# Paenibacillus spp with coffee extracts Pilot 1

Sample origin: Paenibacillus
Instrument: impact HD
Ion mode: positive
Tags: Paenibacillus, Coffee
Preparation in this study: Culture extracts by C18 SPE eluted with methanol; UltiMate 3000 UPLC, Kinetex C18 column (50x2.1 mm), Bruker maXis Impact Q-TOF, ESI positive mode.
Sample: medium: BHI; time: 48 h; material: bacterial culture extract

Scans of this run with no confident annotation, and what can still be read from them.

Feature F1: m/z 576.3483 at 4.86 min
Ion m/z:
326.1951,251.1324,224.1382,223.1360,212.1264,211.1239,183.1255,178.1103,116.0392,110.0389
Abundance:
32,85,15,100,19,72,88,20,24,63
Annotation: Tentative formulas, best first: C31H50N3O5S+ (score 0.13, explains 84%).

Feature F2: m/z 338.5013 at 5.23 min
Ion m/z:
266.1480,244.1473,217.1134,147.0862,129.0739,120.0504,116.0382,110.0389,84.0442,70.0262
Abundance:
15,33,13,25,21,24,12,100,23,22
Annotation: Low-mass fragments fit 84.0442 C4H6NO+. Often a marker: 84.0442 (glutamate or glutamine fragment); isomers are possible.

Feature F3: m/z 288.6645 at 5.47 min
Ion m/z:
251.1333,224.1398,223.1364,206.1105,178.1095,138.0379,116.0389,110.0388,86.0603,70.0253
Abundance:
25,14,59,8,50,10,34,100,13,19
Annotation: Low-mass fragments fit 86.0603 C4H8NO+.

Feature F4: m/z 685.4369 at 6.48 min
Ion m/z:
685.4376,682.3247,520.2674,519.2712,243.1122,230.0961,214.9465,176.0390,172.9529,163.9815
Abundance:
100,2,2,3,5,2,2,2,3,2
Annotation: The ion is C42H63NaO4P+. This ion alone may not settle the call.

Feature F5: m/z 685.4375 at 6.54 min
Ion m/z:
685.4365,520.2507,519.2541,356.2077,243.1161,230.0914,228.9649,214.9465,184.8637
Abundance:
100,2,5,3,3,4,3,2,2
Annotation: Tentative composition C42H63NaO4P+. This ion alone may not settle the call.

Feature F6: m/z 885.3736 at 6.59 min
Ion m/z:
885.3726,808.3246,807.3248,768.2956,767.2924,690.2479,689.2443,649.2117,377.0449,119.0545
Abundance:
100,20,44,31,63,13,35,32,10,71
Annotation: Tentative composition C42H61O20+. This ion alone may not settle the call. Confidence 0.68.
Peak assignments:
m/z 649.2117 C31H37O15+
m/z 767.2924 C40H47O15+
m/z 807.3248 C36H55O20+ loss of C6H6
m/z 885.3726 precursor

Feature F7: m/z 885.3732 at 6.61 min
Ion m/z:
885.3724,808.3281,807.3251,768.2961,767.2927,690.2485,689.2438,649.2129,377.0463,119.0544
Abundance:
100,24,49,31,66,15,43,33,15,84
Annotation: Tentative composition C42H61O20+. This ion alone may not settle the call.

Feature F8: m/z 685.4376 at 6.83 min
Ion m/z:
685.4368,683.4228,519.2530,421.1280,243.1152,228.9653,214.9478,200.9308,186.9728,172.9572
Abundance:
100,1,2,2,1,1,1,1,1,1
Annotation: Tentative composition C42H63NaO4P+. This ion alone may not settle the call.
